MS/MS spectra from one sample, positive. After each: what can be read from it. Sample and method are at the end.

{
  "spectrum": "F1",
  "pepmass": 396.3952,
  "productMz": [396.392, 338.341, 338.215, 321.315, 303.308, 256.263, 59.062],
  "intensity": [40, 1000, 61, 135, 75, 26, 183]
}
Tentative formulas, best first: C24H50N3O+ 0.15. Retention time: 4.0 min.

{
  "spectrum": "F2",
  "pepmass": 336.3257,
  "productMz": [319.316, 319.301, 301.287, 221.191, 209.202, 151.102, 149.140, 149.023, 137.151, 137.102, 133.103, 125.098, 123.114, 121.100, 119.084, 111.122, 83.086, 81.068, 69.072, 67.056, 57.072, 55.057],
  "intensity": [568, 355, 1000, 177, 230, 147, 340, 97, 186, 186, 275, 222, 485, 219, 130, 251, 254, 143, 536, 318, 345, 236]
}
Mass differences fit H2O + NH3 to 301.287. Fragments with one fitting formula: 83.086 C6H11+. Retention time: 3.8 min.

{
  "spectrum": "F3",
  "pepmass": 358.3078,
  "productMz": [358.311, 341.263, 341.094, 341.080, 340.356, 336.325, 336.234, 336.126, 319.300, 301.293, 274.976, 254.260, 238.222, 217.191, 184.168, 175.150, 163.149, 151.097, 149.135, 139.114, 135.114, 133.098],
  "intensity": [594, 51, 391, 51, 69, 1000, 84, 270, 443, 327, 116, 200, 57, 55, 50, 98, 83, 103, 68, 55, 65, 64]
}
Best ion formula, uncertain: C22H41NNaO+. This ion alone may not settle the call. Retention time: 3.8 min.

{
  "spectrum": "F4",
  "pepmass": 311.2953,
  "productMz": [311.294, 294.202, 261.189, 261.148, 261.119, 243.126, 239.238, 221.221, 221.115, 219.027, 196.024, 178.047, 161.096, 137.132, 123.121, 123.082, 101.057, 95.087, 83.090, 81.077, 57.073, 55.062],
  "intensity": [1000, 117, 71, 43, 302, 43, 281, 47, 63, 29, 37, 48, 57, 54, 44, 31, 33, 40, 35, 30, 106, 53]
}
The ion is C20H39O2+. This scan alone may not settle the call. Retention time: 3.9 min.

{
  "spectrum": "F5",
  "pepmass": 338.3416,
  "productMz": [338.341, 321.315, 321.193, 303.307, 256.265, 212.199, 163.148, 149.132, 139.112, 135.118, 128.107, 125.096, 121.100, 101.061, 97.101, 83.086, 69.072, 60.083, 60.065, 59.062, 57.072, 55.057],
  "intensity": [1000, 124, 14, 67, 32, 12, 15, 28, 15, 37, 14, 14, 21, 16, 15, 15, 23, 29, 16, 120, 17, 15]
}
The ion is C22H44NO+. This scan alone may not settle the call. Retention time: 4.0 min.

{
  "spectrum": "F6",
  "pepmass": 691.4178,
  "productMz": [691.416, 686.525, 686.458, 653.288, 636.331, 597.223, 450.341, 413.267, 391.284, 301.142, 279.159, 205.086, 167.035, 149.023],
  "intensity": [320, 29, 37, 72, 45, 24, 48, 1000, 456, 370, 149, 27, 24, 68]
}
C40H60NaO8+; most likely C40H60O8 as [M+Na]+. No structure assigned. Class: Benzene and substituted derivatives. Estimated probability 0.84. Retention time: 3.7 min.
Peaks: m/z 691.416 C40H60NaO8+ precursor; m/z 391.284 C24H39O4+; m/z 301.142 C16H22NaO4+; m/z 279.159 C16H23O4+; m/z 149.023 C8H5O3+

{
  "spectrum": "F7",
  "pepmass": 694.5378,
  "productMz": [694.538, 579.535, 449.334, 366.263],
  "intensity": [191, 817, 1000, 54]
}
Best ion formula, uncertain: C37H77NO8P+. This scan alone may not settle the call. Retention time: 3.8 min.

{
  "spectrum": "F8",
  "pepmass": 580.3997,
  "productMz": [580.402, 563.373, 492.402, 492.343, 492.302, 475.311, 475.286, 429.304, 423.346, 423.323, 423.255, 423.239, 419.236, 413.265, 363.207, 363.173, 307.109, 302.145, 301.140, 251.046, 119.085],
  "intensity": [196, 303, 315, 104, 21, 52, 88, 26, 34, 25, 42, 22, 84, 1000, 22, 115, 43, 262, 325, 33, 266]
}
Mass differences fit NH3 to 563.373. Fragments with one fitting formula: 119.085 C9H11+. Retention time: 3.9 min.

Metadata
Source: Mus musculus
Sample metadata: time: 1 year old; genotype: ABCA1/ABCG1 double knockout, macrophage specific (LysM Cre); sex: female; material: retinal tissue; method: QTOF positive mode
Title: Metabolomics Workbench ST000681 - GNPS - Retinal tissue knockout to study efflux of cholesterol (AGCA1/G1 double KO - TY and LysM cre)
